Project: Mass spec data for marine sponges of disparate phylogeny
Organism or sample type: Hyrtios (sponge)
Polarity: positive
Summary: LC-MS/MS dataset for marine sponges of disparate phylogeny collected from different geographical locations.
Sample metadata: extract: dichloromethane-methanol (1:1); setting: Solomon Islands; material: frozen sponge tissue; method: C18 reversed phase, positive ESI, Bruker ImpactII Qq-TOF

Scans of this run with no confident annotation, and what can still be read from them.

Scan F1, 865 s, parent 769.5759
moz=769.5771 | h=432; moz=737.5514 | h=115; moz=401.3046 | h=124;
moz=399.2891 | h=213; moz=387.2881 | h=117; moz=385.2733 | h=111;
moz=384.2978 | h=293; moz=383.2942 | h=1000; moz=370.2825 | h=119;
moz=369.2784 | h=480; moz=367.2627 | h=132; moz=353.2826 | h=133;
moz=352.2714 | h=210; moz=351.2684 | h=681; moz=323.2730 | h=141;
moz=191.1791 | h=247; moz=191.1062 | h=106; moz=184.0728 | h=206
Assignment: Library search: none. Formula: undetermined. Precursor loses CH4O to 737.5514.

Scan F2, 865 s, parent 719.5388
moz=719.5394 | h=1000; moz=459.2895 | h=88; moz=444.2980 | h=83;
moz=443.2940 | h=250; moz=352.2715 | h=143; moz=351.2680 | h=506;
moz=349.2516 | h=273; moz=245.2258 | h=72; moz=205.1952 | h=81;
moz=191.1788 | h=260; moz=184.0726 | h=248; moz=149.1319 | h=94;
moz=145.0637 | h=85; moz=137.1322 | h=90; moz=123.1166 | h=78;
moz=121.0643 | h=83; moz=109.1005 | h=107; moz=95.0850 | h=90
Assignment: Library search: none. Formula: undetermined. Low-mass fragments fit 149.1319 C11H17+, 137.1322 C10H17+, 123.1166 C9H15+, 109.1005 C8H13+, 95.0850 C7H11+.

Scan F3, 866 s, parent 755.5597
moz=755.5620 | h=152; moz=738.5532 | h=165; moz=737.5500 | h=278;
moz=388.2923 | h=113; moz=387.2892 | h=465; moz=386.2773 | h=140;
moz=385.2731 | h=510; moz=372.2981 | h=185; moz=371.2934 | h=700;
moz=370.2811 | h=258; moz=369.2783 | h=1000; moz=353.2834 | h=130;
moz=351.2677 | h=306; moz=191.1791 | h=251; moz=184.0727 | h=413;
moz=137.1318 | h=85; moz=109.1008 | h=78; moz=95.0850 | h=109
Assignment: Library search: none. Formula: undetermined. Precursor loses H2O to 737.5500. Low-mass fragments fit 137.1318 C10H17+, 109.1008 C8H13+, 95.0850 C7H11+.

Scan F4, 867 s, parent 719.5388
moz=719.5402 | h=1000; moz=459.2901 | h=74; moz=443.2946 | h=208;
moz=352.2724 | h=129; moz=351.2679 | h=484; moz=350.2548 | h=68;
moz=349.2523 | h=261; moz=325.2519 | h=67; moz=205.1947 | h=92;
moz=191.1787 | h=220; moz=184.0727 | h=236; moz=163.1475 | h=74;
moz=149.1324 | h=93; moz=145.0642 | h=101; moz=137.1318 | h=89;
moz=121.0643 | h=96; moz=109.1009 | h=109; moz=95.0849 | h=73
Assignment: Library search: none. Formula: undetermined. Low-mass fragments fit 163.1475 C12H19+, 149.1324 C11H17+, 137.1318 C10H17+, 109.1009 C8H13+, 95.0849 C7H11+.

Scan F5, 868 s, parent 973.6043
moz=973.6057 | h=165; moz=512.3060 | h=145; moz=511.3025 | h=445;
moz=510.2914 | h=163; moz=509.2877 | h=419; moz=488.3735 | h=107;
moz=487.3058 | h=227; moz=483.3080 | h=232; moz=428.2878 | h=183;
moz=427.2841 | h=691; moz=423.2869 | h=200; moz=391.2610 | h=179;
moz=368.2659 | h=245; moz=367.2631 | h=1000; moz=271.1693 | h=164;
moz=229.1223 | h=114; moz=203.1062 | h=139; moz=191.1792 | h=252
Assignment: Ion C58H85O12+, likely [2M+H]+ of C29H42O6; structure open. This ion alone may not settle the call.
Peak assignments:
m/z 203.1062 C13H15O2+
m/z 229.1223 C15H17O2+
m/z 271.1693 C18H23O2+
m/z 367.2631 C25H35O2+
m/z 391.2610 C27H35O2+
m/z 423.2869 C28H39O3+
m/z 427.2841 C27H39O4+
m/z 483.3080 C30H43O5+
m/z 487.3058 C29H43O6+
m/z 509.2877 C31H41O6+
m/z 511.3025 C31H43O6+
m/z 973.6057 precursor

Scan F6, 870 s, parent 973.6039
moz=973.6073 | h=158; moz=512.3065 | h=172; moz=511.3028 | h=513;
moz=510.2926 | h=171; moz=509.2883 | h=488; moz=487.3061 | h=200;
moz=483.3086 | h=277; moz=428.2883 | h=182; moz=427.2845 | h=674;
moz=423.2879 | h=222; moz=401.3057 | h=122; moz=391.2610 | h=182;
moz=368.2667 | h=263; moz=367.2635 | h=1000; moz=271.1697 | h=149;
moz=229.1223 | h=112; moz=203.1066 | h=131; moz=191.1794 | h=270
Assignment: Ion C58H85O12+, likely [2M+H]+ of C29H42O6; structure open. This ion alone may not settle the call.
Peak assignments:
m/z 203.1066 C13H15O2+
m/z 229.1223 C15H17O2+
m/z 271.1697 C18H23O2+
m/z 367.2635 C25H35O2+
m/z 391.2610 C27H35O2+
m/z 401.3057 C26H41O3+
m/z 423.2879 C28H39O3+
m/z 427.2845 C27H39O4+
m/z 483.3086 C30H43O5+
m/z 487.3061 C29H43O6+
m/z 509.2883 C31H41O6+
m/z 511.3028 C31H43O6+
m/z 973.6073 precursor

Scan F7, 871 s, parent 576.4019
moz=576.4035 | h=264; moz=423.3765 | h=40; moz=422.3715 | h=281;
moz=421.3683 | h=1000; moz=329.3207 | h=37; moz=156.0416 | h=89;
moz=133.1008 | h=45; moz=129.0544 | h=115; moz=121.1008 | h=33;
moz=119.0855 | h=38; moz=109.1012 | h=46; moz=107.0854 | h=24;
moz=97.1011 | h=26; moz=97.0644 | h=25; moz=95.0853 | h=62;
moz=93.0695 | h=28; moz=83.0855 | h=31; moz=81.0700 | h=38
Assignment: Ion formula probably C30H59NO7P+.
Peak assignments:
m/z 95.0853 C7H11+
m/z 109.1012 C8H13+
m/z 129.0544 C6H9O3+
m/z 133.1008 C10H13+
m/z 156.0416 C3H11NO4P+
m/z 421.3683 C27H49O3+
m/z 576.4035 precursor

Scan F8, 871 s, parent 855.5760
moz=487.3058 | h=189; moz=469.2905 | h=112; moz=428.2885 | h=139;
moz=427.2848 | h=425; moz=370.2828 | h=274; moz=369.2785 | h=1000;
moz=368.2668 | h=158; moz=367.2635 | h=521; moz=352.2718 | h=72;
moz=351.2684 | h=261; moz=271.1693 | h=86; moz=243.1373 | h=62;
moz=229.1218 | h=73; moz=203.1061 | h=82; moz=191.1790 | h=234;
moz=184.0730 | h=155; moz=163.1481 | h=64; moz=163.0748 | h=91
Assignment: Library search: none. Formula: undetermined. Low-mass fragments fit 163.1481 C12H19+.

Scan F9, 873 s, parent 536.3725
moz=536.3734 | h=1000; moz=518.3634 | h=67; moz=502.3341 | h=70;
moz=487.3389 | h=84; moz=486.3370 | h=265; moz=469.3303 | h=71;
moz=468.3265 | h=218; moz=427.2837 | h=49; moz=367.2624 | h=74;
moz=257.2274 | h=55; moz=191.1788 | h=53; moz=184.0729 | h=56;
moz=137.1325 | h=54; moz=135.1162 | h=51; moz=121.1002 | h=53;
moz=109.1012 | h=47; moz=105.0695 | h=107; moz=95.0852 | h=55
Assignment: Ion formula probably C34H50NO4+.
Structure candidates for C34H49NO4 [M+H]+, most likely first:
CCc1ccc(CC2CC34CC2CCC3CC2CC3(C)C5(O)C(OC)C=C(O)C5C2C43C)cc1NCC(C)O 0.05
CCc1ccc(CC2CC3CCC4CC3(C2)C2(C)C3C4CC2(C)C2(O)C(OC)CC(=O)C32)cc1NCC(C)O 0.05
something else 0.90
Peak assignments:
m/z 95.0852 C7H11+
m/z 105.0695 C8H9+
m/z 109.1012 C8H13+
m/z 121.1002 C9H13+
m/z 135.1162 C10H15+
m/z 137.1325 C10H17+
m/z 184.0729 C9H12O4+•
m/z 367.2624 C25H35O2+
m/z 427.2837 C27H39O4+
m/z 468.3265 C33H42NO+ (CH8O3 lost)
m/z 486.3370 C33H44NO2+ (CH6O2 lost)
m/z 518.3634 C34H48NO3+ (H2O lost)
m/z 536.3734 precursor

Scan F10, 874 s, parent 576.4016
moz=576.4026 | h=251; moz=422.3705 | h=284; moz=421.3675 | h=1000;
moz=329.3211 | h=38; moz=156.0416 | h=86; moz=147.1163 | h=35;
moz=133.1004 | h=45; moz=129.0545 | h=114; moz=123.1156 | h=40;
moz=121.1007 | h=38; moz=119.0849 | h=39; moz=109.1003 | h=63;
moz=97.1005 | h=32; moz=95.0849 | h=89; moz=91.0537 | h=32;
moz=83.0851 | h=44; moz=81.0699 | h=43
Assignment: Ion formula probably C30H59NO7P+.
Peak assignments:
m/z 81.0699 C6H9+
m/z 83.0851 C6H11+
m/z 95.0849 C7H11+
m/z 109.1003 C8H13+
m/z 123.1156 C9H15+
m/z 129.0545 C6H9O3+
m/z 133.1004 C10H13+
m/z 156.0416 C3H11NO4P+
m/z 421.3675 C27H49O3+
m/z 576.4026 precursor

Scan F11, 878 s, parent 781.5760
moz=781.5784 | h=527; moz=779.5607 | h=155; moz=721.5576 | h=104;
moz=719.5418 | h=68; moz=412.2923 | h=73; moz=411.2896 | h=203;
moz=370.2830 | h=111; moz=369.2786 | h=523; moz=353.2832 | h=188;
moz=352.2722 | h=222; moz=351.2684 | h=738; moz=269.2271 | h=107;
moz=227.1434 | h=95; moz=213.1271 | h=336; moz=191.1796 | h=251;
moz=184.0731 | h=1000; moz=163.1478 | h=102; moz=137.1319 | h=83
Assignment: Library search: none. Formula: undetermined. Low-mass fragments fit 163.1478 C12H19+, 137.1319 C10H17+.

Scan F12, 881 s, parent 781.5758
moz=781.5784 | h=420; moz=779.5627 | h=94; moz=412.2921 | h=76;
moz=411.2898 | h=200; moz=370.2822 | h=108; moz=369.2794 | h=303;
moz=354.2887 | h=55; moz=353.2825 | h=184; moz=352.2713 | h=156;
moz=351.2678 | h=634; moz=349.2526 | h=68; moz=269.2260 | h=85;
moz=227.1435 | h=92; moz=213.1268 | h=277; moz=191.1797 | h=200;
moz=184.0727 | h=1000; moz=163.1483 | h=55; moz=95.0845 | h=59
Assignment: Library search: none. Formula: undetermined. Low-mass fragments fit 163.1483 C12H19+, 95.0845 C7H11+.

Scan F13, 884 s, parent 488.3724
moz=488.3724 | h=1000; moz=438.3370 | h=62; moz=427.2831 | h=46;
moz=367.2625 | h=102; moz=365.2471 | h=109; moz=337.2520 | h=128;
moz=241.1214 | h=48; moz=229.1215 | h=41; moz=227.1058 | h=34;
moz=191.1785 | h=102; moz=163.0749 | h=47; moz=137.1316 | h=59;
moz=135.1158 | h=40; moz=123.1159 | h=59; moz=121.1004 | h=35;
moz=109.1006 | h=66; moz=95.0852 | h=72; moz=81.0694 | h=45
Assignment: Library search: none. Formula: undetermined. Low-mass fragments fit 137.1316 C10H17+, 135.1158 C10H15+, 123.1159 C9H15+, 121.1004 C9H13+, 109.1006 C8H13+, 95.0852 C7H11+, 81.0694 C6H9+.

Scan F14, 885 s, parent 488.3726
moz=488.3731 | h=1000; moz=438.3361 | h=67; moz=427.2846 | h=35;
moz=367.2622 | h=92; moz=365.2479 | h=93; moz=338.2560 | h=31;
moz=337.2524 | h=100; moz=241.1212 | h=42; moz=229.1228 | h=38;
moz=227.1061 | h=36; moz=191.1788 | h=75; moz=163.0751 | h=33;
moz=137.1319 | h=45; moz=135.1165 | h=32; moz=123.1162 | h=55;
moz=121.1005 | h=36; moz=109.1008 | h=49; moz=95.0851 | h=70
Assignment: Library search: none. Formula: undetermined. Low-mass fragments fit 137.1319 C10H17+, 135.1165 C10H15+, 123.1162 C9H15+, 121.1005 C9H13+, 109.1008 C8H13+, 95.0851 C7H11+.

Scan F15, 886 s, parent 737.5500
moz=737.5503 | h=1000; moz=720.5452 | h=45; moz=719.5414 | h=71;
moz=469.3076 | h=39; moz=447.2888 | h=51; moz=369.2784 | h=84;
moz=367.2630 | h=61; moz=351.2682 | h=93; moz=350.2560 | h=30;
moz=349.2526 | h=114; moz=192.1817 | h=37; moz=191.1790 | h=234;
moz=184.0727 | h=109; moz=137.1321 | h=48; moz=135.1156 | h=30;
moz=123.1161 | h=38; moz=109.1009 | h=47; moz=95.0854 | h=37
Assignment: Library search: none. Ranked ion formulas (unconfirmed): C50H73O4+ (score 0.89, explains 89%). If right, neutral C50H72O4, [M+H]+. If C50H73O4+: fragment formulas: 719.5414 C50H71O3+, 469.3076 C33H41O2+, 447.2888 C30H39O3+, 369.2784 C25H37O2+, 367.2630 C25H35O2+, 351.2682 C25H35O+, 349.2526 C25H33O+, 137.1321 C10H17+, 135.1156 C10H15+, 123.1161 C9H15+, 109.1009 C8H13+, 95.0854 C7H11+. Precursor loses H2O to 719.5414.
